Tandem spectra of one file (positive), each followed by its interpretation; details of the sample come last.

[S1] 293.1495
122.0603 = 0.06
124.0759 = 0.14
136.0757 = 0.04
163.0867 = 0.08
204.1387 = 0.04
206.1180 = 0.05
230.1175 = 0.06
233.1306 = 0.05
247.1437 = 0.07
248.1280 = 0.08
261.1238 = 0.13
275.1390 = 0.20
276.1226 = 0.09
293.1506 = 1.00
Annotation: Ion C15H21N2O4+, likely [M+H]+ of C15H20N2O4; structure open. RT 3.9 min.
Assigned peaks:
- 293.1506: C15H21N2O4+ precursor
- 275.1390: C15H19N2O3+ loss of H2O
- 261.1238: C14H17N2O3+ loss of CH4O
- 248.1280: C14H18NO3+ loss of CH3NO
- 230.1175: C14H16NO2+ loss of CH5NO2
- 206.1180: C12H16NO2+ loss of C3H5NO2
- 204.1387: C13H18NO+ loss of C2H3NO3
- 163.0867: C9H11N2O+
- 136.0757: C8H10NO+
- 124.0759: C7H10NO+
- 122.0603: C7H8NO+
Chance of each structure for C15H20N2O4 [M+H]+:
- Epiderstatin, CC1CC(C)C(O)=NC1=CC(=O)CC1CC(=O)N=C(O)C1: 0.06
- Bripiodionen, CC(C)C1OC(=C2C(=O)C(CC(N)=O)N=C2O)C=CC1C: 0.04
- not listed: 0.90

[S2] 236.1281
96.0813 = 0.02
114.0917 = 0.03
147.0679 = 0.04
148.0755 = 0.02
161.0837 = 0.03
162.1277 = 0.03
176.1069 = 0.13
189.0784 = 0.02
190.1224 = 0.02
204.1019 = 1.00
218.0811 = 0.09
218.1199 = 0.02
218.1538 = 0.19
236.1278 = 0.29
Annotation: Ion C13H18NO3+, likely [M+H]+ of C13H17NO3; structure open. RT 4.0 min.
Assigned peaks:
- 236.1278: C13H18NO3+ precursor
- 204.1019: C12H14NO2+ loss of CH4O
- 176.1069: C11H14NO+ loss of C2H4O2

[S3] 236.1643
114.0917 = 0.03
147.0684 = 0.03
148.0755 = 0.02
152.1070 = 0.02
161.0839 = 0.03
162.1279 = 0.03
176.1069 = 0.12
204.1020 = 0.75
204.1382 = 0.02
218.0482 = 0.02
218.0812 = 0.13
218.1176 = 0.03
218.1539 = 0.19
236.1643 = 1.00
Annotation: Ion formula probably C14H22NO2+. RT 4.0 min.

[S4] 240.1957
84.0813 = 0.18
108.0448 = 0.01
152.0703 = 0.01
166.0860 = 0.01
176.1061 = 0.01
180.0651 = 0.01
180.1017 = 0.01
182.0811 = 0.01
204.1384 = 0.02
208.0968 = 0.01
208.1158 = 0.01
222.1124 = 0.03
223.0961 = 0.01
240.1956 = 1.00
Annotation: Ion formula probably C14H26NO2+. RT 4.0 min.
Assigned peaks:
- 240.1956: C14H26NO2+ precursor
- 108.0448: C6H6NO+
- 84.0813: C5H10N+

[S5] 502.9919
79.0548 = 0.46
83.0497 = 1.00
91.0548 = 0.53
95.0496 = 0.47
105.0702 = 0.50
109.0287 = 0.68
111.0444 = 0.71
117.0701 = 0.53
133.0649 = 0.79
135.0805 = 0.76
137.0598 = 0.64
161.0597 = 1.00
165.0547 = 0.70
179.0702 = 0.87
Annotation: By mass alone: 135.0805 C9H11O+, 117.0701 C9H9+, 111.0444 C6H7O2+, 109.0287 C6H5O2+, 105.0702 C8H9+, 95.0496 C6H7O+, 91.0548 C7H7+, 83.0497 C5H7O+, 79.0548 C6H7+. Possible markers: 91.0548 (benzyl or tropylium). No formula scored well. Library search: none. RT 4.0 min.

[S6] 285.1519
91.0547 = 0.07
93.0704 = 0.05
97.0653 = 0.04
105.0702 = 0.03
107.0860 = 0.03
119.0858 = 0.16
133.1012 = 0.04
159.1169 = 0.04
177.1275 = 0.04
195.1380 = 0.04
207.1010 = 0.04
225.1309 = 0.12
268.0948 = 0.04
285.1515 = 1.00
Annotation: Ion formula probably C15H25O3S+. RT 4.0 min.
Assigned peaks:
- 285.1515: C15H25O3S+ precursor
- 225.1309: C13H21OS+ loss of C2H4O2
- 195.1380: C12H19O2+ loss of C3H6OS
- 177.1275: C12H17O+
- 159.1169: C12H15+
- 133.1012: C10H13+
- 119.0858: C9H11+
- 107.0860: C8H11+
- 105.0702: C8H9+
- 97.0653: C6H9O+
- 93.0704: C7H9+
- 91.0547: C7H7+

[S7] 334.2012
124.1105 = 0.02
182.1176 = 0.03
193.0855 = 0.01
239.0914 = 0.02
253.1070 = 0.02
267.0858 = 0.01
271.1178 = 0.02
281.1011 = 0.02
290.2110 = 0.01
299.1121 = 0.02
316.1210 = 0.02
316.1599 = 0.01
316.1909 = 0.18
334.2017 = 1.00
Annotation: Ion C19H28NO4+, likely [M+H]+ of C19H27NO4; structure open. RT 4.1 min.
Assigned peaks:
- 334.2017: C19H28NO4+ precursor
- 316.1909: C19H26NO3+ loss of H2O
- 193.0855: C11H13O3+
- 182.1176: C10H16NO2+

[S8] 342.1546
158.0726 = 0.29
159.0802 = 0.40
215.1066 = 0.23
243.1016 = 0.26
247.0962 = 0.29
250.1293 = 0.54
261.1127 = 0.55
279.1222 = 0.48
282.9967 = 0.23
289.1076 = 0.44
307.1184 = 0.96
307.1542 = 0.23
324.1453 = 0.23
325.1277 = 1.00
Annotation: Composition C16H24NO7+; not identified further. RT 4.1 min.
Assigned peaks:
- 324.1453: C16H22NO6+ loss of H2O
- 307.1184: C16H19O6+ loss of H2O + NH3
- 289.1076: C16H17O5+ loss of 2 H2O + NH3
- 261.1127: C15H17O4+ loss of CH7NO3
- 250.1293: C10H20NO6+ loss of C6H4O
- 247.0962: C14H15O4+ loss of C2H9NO3
- 243.1016: C15H15O3+ loss of CH9NO4
- 215.1066: C14H15O2+
- 159.0802: C11H11O+
- 158.0726: C11H10O+•

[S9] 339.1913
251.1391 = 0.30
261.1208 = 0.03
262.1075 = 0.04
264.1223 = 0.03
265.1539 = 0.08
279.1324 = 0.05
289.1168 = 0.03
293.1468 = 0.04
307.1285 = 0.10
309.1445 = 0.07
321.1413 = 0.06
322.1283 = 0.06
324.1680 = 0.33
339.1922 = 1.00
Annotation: No formula scored well. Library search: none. RT 4.1 min.

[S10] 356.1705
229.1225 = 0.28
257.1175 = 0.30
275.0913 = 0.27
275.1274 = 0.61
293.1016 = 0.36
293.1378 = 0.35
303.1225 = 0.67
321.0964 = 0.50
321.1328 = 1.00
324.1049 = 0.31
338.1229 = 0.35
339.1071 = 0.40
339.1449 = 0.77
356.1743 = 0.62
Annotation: Composition C17H26NO7+; not identified further. RT 4.1 min.

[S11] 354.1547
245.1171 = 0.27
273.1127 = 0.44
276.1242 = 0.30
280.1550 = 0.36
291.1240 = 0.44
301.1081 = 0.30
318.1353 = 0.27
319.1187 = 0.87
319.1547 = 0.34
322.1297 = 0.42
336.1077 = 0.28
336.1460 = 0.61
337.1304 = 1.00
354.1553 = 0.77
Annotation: Composition C17H24NO7+; not identified further. RT 4.2 min.
Assigned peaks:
- 354.1553: C17H24NO7+ precursor
- 336.1460: C17H22NO6+ loss of H2O
- 322.1297: C16H20NO6+ loss of CH4O
- 319.1187: C17H19O6+ loss of H2O + NH3
- 318.1353: C17H20NO5+ loss of 2 H2O
- 301.1081: C17H17O5+ loss of 2 H2O + NH3
- 291.1240: C16H19O5+ loss of CH5NO2
- 280.1550: C15H22NO4+ loss of C2H2O3
- 276.1242: C15H18NO4+ loss of C2H6O3
- 273.1127: C16H17O4+ loss of CH7NO3
- 245.1171: C15H17O3+

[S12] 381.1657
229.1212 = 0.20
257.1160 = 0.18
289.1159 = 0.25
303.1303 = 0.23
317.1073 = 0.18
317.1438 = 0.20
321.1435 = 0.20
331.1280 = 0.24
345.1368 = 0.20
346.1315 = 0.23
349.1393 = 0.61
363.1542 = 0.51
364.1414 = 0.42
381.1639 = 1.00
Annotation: Composition C18H25N2O7+; not identified further. This scan alone may not settle the call. RT 4.2 min.

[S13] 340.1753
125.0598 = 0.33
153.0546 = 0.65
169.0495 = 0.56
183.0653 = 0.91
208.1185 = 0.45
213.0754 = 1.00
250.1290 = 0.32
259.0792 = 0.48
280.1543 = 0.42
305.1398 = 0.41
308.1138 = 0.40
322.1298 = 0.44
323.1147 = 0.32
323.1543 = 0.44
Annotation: Precursor loses H2O + NH3 to 305.1398, C2H4O2 to 280.1543. By mass alone: 153.0546 C8H9O3+, 125.0598 C7H9O2+. No formula scored well. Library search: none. RT 4.3 min.

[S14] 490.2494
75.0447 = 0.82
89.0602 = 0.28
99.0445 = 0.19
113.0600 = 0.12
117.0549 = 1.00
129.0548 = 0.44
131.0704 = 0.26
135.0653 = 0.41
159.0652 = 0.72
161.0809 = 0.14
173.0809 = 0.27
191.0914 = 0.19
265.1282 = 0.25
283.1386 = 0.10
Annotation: Ion C19H40NO13+, likely [M+NH4]+ of C19H36O13; structure open. RT 4.3 min.
Assigned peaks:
- 283.1386: C11H23O8+
- 265.1282: C11H21O7+
- 191.0914: C8H15O5+
- 173.0809: C8H13O4+
- 161.0809: C7H13O4+
- 159.0652: C7H11O4+
- 135.0653: C5H11O4+
- 131.0704: C6H11O3+
- 129.0548: C6H9O3+
- 117.0549: C5H9O3+
- 113.0600: C6H9O2+
- 99.0445: C5H7O2+
- 89.0602: C4H9O2+
- 75.0447: C3H7O2+

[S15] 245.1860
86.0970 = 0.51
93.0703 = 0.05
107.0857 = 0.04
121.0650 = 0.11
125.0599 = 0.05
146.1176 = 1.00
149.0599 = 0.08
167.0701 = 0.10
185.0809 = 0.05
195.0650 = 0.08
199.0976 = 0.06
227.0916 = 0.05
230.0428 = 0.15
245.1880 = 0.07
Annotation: Ion formula probably C12H25N2O3+. The call may need more than this one scan. RT 4.3 min.
Assigned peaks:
- 245.1880: C12H25N2O3+ precursor
- 146.1176: C7H16NO2+ loss of C5H9NO
- 125.0599: C7H9O2+
- 121.0650: C8H9O+
- 107.0857: C8H11+
- 93.0703: C7H9+
- 86.0970: C5H12N+
Chance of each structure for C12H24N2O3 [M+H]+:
- Leucylleucine, CC(C)CC(N)C(=O)NC(CC(C)C)C(=O)O: 0.07
- H-Leu-Ile-OH, CCC(C)C(NC(=O)C(N)CC(C)C)C(=O)O: 0.04
- not listed: 0.89

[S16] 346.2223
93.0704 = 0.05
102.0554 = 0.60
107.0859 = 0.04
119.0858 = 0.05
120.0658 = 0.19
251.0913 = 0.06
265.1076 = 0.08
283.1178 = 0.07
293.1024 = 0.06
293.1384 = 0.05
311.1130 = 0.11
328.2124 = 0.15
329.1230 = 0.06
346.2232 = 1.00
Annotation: Ion C17H32NO6+, likely [M+H]+ of C17H31NO6; structure open. RT 4.3 min.
Assigned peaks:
- 346.2232: C17H32NO6+ precursor
- 328.2124: C17H30NO5+ loss of H2O
- 120.0658: C4H10NO3+
- 119.0858: C9H11+
- 107.0859: C8H11+
- 102.0554: C4H8NO2+
- 93.0704: C7H9+
Chance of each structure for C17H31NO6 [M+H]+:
- CC(O)C(NC(=O)CCCCCCCCCCCC(=O)O)C(=O)O: 0.18
- not listed: 0.82

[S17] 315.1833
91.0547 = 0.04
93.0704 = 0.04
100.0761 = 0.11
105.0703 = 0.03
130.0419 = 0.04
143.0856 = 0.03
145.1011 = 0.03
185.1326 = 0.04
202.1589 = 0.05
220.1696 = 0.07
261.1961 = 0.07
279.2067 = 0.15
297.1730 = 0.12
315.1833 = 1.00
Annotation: Precursor loses H2O to 297.1730, HCl to 279.2067. By mass alone: 145.1011 C11H13+, 143.0856 C11H11+, 105.0703 C8H9+, 100.0761 C5H10NO+, 93.0704 C7H9+, 91.0547 C7H7+. Possible markers: 91.0547 (benzyl or tropylium). Ranked ion formulas (unconfirmed): C16H28ClN2O2+ 0.16. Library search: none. RT 4.3 min.

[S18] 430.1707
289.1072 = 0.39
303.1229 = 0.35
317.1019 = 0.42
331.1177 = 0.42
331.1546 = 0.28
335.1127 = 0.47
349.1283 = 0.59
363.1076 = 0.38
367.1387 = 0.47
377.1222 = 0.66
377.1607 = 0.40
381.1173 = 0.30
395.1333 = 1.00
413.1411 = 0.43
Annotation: Ion C19H28NO10+, likely [M+NH4]+ of C19H24O10; structure open. RT 4.4 min.
Assigned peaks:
- 367.1387: C18H23O8+ loss of CH5NO2
- 363.1076: C18H19O8+ loss of CH9NO2
- 349.1283: C18H21O7+ loss of CH7NO3
- 335.1127: C17H19O7+ loss of C2H9NO3
- 331.1177: C18H19O6+ loss of CH9NO4
- 317.1019: C17H17O6+
- 303.1229: C17H19O5+
- 289.1072: C16H17O5+

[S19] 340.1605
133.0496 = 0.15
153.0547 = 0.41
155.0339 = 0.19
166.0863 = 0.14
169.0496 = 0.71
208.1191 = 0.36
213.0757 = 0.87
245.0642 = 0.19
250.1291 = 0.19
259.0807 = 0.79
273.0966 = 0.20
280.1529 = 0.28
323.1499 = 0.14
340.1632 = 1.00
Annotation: Ion formula probably C13H26NO9+. This scan alone may not settle the call. RT 4.4 min.
Assigned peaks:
- 340.1632: C13H26NO9+ precursor
- 250.1291: C10H20NO6+ loss of C3H6O3
- 213.0757: C10H13O5+
- 208.1191: C8H18NO5+
- 169.0496: C8H9O4+
- 166.0863: C9H12NO2+
- 155.0339: C7H7O4+
- 153.0547: C8H9O3+
- 133.0496: C5H9O4+

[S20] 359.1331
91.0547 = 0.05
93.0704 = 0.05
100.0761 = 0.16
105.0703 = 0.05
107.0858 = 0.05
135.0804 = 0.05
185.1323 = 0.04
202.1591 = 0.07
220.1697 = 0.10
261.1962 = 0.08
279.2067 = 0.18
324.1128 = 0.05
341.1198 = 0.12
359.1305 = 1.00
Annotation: By mass alone: 135.0804 C9H11O+, 107.0858 C8H11+, 105.0703 C8H9+, 100.0761 C5H10NO+, 93.0704 C7H9+, 91.0547 C7H7+. Possible markers: 91.0547 (benzyl or tropylium). No formula scored well. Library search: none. RT 4.5 min.

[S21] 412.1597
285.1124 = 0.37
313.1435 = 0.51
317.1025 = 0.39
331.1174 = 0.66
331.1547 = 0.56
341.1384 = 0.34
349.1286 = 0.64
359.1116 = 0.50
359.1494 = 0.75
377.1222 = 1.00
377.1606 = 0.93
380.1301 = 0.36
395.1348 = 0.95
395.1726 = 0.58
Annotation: Ion C19H26NO9+, likely [M+NH4]+ of C19H22O9; structure open. RT 4.5 min.

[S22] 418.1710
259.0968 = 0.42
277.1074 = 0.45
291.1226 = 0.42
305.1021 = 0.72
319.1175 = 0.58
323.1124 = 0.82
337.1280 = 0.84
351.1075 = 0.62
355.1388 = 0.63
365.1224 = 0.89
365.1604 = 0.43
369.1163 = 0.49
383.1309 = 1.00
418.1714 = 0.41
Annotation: Ion C18H28NO10+, likely [M+NH4]+ of C18H24O10; structure open. RT 4.5 min.
Assigned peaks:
- 418.1714: C18H28NO10+ precursor
- 355.1388: C17H23O8+ loss of CH5NO2
- 351.1075: C17H19O8+ loss of CH9NO2
- 323.1124: C16H19O7+ loss of C2H9NO3
- 319.1175: C17H19O6+ loss of CH9NO4
- 305.1021: C16H17O6+
- 291.1226: C16H19O5+
- 277.1074: C15H17O5+
- 259.0968: C15H15O4+

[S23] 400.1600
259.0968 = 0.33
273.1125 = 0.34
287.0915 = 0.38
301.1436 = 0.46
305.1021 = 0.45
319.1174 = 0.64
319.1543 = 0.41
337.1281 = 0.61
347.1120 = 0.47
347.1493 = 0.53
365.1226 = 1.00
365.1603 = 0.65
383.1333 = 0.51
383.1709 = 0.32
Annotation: Ion C18H26NO9+, likely [M+NH4]+ of C18H22O9; structure open. RT 4.5 min.
Assigned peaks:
- 337.1281: C17H21O7+ loss of CH5NO2
- 305.1021: C16H17O6+ loss of C2H9NO3
- 287.0915: C16H15O5+
- 273.1125: C16H17O4+
- 259.0968: C15H15O4+

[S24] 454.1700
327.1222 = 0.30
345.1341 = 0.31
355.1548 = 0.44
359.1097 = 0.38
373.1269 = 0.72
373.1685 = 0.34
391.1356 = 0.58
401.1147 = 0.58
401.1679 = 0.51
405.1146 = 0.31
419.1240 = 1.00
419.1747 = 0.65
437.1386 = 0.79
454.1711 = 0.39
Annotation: Composition C21H28NO10+; not identified further. Another ion of the same compound would help confirm this. RT 4.6 min.

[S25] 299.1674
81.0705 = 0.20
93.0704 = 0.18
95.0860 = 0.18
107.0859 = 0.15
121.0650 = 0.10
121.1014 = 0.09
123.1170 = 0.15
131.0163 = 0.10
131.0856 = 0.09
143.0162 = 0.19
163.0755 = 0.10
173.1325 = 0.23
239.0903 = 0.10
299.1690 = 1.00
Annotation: Ion formula probably C16H27O3S+. This scan alone may not settle the call. RT 4.6 min.
Assigned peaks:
- 299.1690: C16H27O3S+ precursor
- 173.1325: C13H17+
- 163.0755: C10H11O2+
- 143.0162: C6H7O2S+
- 131.0856: C10H11+
- 131.0163: C5H7O2S+
- 123.1170: C9H15+
- 121.1014: C9H13+
- 121.0650: C8H9O+
- 107.0859: C8H11+
- 95.0860: C7H11+
- 93.0704: C7H9+
- 81.0705: C6H9+

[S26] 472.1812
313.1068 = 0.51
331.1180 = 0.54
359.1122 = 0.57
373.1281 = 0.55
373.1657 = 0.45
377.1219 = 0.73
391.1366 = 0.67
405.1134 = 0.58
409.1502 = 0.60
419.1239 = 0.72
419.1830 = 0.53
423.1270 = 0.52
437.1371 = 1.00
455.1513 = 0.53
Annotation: Ion C21H30NO11+, likely [M+NH4]+ of C21H26O11; structure open. RT 4.6 min.

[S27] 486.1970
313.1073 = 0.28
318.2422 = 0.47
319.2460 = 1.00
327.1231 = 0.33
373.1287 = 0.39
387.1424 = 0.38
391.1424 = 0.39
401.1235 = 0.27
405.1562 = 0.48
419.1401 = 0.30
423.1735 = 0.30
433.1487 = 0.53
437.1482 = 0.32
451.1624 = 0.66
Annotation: Composition C22H32NO11+; not identified further. RT 4.7 min.

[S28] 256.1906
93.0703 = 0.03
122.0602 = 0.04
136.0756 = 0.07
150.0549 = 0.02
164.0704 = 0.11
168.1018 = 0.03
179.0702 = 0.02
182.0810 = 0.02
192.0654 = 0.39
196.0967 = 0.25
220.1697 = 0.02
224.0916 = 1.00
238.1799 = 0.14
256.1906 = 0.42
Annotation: Precursor loses H2O to 238.1799. No formula scored well. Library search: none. RT 4.7 min.

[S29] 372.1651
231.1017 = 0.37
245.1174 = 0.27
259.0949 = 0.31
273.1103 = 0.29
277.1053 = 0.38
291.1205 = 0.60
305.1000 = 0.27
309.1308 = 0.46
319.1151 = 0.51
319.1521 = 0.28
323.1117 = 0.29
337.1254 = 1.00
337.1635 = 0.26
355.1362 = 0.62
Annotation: Composition C17H26NO8+; not identified further. This scan alone may not settle the call. RT 4.7 min.

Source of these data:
Source given for the study: environmental samples
Acquired on: Q Exactive
Study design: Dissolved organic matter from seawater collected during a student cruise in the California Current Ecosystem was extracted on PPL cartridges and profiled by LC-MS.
Extract: solid-phase extraction, PPL cartridge
Setting: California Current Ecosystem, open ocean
Material: seawater dissolved organic matter
Title: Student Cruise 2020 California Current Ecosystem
